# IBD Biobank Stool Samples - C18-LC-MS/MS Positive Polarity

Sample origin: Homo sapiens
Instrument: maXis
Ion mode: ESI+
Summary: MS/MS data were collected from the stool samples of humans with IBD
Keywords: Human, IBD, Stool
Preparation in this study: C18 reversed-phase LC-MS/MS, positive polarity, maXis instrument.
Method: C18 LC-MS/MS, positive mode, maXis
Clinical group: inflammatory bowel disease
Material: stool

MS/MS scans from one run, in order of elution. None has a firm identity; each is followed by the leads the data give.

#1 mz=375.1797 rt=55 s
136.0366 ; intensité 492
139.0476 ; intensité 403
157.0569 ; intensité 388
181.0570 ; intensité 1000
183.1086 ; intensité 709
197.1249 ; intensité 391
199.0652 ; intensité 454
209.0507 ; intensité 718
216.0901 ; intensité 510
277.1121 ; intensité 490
No confident formula. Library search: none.

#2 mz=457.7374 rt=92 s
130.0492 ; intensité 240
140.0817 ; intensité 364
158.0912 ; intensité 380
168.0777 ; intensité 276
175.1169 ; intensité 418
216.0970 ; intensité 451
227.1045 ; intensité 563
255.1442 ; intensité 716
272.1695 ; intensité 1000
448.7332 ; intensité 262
By mass alone: 130.0492 C5H8NO3+. No confident formula. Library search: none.

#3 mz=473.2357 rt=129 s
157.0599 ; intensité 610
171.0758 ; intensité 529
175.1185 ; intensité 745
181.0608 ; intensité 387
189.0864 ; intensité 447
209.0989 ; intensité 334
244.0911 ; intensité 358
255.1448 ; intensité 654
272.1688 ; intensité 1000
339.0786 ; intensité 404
By mass alone: 157.0599 C6H9N2O3+. No confident formula. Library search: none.

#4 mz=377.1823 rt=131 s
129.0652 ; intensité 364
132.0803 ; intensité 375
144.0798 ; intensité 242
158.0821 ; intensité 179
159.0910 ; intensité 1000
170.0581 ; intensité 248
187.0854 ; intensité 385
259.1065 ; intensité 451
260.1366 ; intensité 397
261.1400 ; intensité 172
[M+H]+ of C18H24N4O5; a weak lead is CC(NC(=O)C(Cc1c[nH]c2ccccc12)NC(=O)C(N)C(C)O)C(=O)O or something close to it.
Possible structures for C18H24N4O5 [M+H]+ (probability): 0.41 CC(NC(=O)C(Cc1c[nH]c2ccccc12)NC(=O)C(N)C(C)O)C(=O)O; 0.59 none of these
Assigned peaks: 259.1065 = C14H15N2O3+; 187.0854 = C11H11N2O+; 159.0910 = C10H11N2+; 158.0821 = C10H10N2+•; 144.0798 = C10H10N+; 132.0803 = C9H10N+; 129.0652 = C5H9N2O2+

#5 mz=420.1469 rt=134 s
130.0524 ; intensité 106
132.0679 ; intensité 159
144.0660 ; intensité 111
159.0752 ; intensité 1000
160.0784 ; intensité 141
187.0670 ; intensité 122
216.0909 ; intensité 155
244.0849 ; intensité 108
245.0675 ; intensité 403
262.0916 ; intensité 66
No confident formula. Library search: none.

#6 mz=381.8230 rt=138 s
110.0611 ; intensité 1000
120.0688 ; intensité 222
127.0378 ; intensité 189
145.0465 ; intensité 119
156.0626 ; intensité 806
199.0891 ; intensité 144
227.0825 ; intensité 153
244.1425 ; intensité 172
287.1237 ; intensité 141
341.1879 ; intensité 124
No confident formula. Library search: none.

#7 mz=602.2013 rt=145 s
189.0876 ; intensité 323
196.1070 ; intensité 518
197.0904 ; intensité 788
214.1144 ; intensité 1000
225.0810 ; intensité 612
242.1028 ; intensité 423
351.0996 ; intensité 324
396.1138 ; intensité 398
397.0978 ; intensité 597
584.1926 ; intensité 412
Mass differences fit H2O to 584.1926. No confident formula. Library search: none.

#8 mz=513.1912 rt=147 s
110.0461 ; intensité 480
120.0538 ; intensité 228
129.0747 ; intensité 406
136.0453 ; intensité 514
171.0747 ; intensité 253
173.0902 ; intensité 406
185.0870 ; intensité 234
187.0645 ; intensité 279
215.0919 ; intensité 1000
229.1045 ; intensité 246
No confident formula. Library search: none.

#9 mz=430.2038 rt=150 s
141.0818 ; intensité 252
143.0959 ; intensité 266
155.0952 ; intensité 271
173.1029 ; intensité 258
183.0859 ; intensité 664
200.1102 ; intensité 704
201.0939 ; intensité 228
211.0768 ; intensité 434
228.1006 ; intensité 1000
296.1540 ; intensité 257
No confident formula. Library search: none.

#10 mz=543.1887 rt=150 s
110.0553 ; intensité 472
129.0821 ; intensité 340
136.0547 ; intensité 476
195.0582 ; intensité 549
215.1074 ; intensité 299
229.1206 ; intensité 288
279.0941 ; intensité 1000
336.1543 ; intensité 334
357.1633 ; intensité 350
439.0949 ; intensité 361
No confident formula. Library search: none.

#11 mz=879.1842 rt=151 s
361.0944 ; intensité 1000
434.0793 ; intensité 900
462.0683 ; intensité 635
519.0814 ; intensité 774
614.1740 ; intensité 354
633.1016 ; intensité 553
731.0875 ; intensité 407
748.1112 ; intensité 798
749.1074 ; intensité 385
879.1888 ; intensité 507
No confident formula. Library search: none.

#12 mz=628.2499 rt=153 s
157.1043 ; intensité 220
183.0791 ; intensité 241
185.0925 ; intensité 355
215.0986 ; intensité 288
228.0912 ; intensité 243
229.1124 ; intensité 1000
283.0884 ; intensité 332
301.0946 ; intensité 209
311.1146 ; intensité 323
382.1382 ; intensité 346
No confident formula. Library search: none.

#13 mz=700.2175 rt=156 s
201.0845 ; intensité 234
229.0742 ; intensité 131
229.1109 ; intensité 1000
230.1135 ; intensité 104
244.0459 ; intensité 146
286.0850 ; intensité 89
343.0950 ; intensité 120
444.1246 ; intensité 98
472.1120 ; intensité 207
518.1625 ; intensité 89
No confident formula. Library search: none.

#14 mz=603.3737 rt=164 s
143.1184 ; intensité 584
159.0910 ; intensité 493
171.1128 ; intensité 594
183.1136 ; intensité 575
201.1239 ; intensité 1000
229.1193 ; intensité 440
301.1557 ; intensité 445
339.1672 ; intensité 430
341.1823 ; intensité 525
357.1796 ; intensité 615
By mass alone: 159.0910 C10H11N2+, 143.1184 C7H15N2O+. Possible markers: 159.0910 (tryptophan immonium). No confident formula. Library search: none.

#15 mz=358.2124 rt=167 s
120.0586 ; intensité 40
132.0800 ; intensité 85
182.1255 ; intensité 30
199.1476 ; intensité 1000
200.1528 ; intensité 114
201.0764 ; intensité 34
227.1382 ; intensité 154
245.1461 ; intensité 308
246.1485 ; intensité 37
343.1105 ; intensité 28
Tentative composition C20H28N3O3+.
Assigned peaks: 227.1382 = C11H19N2O3+; 199.1476 = C15H19+; 132.0800 = C9H10N+
